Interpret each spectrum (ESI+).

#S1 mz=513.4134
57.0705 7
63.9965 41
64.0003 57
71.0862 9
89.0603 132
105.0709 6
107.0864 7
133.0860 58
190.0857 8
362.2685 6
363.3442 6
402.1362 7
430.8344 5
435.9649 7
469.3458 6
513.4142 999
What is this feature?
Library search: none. Formula: undetermined. By mass alone: 133.0860 C6H13O3+, 89.0603 C4H9O2+, 57.0705 C4H9+. Often a marker: 133.0860 (polyethylene glycol unit), 89.0603 (polyethylene glycol unit); isomers are possible. Elutes at 524 s.

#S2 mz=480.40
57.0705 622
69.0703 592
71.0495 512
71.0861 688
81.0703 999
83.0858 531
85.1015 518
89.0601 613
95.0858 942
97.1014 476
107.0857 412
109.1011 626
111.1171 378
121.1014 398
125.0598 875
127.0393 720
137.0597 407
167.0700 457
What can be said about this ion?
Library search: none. Formula: undetermined. By mass alone: 127.0393 C6H7O3+, 125.0598 C7H9O2+, 121.1014 C9H13+, 111.1171 C8H15+, 109.1011 C8H13+, 107.0857 C8H11+, 97.1014 C7H13+, 95.0858 C7H11+, 89.0601 C4H9O2+, 85.1015 C6H13+, 83.0858 C6H11+, 81.0703 C6H9+, 71.0861 C5H11+, 71.0495 C4H7O+, 69.0703 C5H9+. Often a marker: 89.0601 (polyethylene glycol unit); isomers are possible. Elutes at 525 s.

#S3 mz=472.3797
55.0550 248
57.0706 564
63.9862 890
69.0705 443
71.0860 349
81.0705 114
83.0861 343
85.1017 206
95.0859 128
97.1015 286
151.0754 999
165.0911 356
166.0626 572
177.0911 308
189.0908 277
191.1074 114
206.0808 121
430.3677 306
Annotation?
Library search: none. Formula: undetermined. By mass alone: 97.1015 C7H13+, 95.0859 C7H11+, 85.1017 C6H13+, 83.0861 C6H11+, 81.0705 C6H9+, 71.0860 C5H11+. Elutes at 563 s.

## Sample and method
Sample origin: Euphorbiaceae
MS platform: Q-Exactive Plus
Preparation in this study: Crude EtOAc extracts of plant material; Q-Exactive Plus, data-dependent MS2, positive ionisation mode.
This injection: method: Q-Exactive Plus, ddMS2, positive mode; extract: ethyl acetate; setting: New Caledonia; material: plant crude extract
Project: New Caledonian Euphorbiaceae part1
Keywords: euphorbiaceae, new-caledonia
Repository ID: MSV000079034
